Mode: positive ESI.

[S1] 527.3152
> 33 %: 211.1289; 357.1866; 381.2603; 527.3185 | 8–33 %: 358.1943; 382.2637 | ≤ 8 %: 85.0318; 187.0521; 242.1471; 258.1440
Tentatively Rha-C10-C10, CCCCCCCC(CC(=O)O)OC(=O)CC(CCCCCCC)OC1OC(C)C(O)C(O)C1O or a related isomer (C26H48O9, [M+Na]+). Observed at 5.2 min.
Assigned peaks: m/z 211.1289 C10H20NaO3+; m/z 381.2603 C20H38NaO5+ (C6H10O4 lost); m/z 527.3185 precursor
Possible structures for C26H48O9 [M+Na]+ (probability): 69% Rha-C10-C10, CCCCCCCC(CC(=O)O)OC(=O)CC(CCCCCCC)OC1OC(C)C(O)C(O)C1O; 3% CCCCCCCCC(OC(=O)CC(CCCCCCC)OC1OC(C)C(O)C(O)C1O)C(=O)O; 28% other

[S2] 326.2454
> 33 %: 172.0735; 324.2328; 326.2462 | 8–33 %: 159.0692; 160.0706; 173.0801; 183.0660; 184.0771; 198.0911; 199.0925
C22H32NO+; most likely C22H31NO as [M+H]+. No structure assigned. Observed at 5.1 min.

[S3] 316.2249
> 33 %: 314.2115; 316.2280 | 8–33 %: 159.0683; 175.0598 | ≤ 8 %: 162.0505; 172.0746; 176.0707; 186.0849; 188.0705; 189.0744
Ion formula probably C20H30NO2+. A better scan would help confirm this. Observed at 5.2 min.

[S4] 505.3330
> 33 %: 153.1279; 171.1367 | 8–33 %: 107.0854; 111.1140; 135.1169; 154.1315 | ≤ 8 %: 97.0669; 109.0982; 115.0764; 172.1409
Likely Rha-C10-C10, CCCCCCCC(CC(=O)O)OC(=O)CC(CCCCCCC)OC1OC(C)C(O)C(O)C1O or a close isomer (C26H48O9, [M+H]+). Observed at 5.3 min.
Assigned peaks: m/z 107.0854 C8H11+; m/z 115.0764 C6H11O2+; m/z 135.1169 C10H15+; m/z 153.1279 C10H17O+; m/z 171.1367 C10H19O2+
Possible structures for C26H48O9 [M+H]+ (probability): 77% Rha-C10-C10, CCCCCCCC(CC(=O)O)OC(=O)CC(CCCCCCC)OC1OC(C)C(O)C(O)C1O; 23% other

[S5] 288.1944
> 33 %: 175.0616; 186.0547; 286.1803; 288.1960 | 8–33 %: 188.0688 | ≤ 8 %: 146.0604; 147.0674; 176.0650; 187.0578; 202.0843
Ion formula C18H26NO2+; adduct and structure open. Observed at 4.9 min.

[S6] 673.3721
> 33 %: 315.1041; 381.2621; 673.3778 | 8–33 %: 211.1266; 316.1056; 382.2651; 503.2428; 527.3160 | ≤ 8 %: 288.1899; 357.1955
Ion formula probably C32H58NaO13+. A better scan would help confirm this. Observed at 4.8 min.
Assigned peaks: m/z 527.3160 C26H48NaO9+ (C6H10O4 lost); m/z 673.3778 precursor
Possible structures for C32H58O13 [M+Na]+ (probability): 24% Rha-Rha-C10-C10, CCCCCCCC(CC(=O)O)OC(=O)CC(CCCCCCC)OC1OC(C)C(O)C(O)C1OC1OC(C)C(O)C(O)C1O; 4% CCCCCCCC(CC(=O)O)OC(=O)CC(CCCCCCC)OC1OC(C)C(O)C(OC2OC(C)C(O)C(O)C2O)C1O; 3% CC1OC(OC2C(OCCCCCCCCCC(=O)OCCCCCCCCCC(=O)O)OC(C)C(O)C2O)C(O)C(O)C1O; 69% other

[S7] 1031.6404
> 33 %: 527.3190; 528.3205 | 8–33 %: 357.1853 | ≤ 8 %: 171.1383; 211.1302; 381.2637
Ion formula C52H96NaO18+; adduct and structure open. Much of the strong signal is not assigned to this ion. Observed at 5.3 min.

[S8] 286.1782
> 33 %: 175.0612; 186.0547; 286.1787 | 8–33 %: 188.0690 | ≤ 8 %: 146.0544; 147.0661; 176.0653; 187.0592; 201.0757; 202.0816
Probably not a sample metabolite as such: calcium adduct ion, CaC15H29NNa+. Observed at 5.1 min.

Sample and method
Organism: Pseudomonas aeruginosa
MS platform: microTOF LC
Sample: genotype: transposon insertion mutant from library; extract: ethyl acetate/methanol; strain: PA14
Data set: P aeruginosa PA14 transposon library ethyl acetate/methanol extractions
Keywords: proteomics
